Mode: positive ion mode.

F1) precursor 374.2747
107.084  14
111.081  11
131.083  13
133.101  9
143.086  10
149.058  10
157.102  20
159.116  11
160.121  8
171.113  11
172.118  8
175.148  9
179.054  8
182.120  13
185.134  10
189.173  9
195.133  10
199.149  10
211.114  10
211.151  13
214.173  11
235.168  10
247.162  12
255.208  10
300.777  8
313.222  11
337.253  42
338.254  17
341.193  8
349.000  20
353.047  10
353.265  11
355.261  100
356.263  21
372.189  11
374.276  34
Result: Low-mass fragments fit 159.116 C12H15+, 143.086 C11H11+, 133.101 C10H13+, 111.081 C7H11O+. tR 221 s.

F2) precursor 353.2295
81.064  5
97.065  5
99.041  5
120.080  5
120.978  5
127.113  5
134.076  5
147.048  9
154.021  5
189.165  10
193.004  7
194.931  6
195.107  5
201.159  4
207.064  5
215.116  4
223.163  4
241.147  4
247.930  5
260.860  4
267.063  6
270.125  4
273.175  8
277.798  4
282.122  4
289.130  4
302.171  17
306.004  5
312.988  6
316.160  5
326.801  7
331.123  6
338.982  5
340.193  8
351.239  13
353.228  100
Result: Low-mass fragments fit 120.080 C8H10N+, 97.065 C6H9O+. Commonly read as 120.080 (phenylalanine immonium), though other structures fit. tR 244 s.

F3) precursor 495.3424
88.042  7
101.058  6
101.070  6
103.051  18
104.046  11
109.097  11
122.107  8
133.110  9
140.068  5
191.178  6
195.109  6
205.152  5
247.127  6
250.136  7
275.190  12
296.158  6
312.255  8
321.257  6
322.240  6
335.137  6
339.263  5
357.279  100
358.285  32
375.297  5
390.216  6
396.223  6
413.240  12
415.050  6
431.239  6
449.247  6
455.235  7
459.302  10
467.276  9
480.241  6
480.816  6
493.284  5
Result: Best ion formula, uncertain: C30H48NaO4+. This scan alone may not settle the call. Estimated probability 0.69. tR 316 s.
Peaks: 357.279: C24H37O2+; 321.257: C24H33+; 191.178: C14H23+

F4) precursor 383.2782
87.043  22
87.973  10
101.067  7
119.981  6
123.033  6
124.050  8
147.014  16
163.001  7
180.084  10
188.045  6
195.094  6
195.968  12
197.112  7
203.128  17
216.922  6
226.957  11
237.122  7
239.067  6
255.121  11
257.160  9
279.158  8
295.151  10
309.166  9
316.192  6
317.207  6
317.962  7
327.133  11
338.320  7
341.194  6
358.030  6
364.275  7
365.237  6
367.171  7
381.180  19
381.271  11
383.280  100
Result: Low-mass fragments fit 124.050 C5H6N3O+, 87.043 C4H7O2+. tR 614 s.

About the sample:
Source: Homo sapiens
Acquired on: impact
Extract: ethanol-water (9:1)
Material: feces
Method: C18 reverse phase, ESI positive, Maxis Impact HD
Time: day 12
Clinical group: healthy
Title: Malawi Legume Study
Keywords: Stool, metabolomics
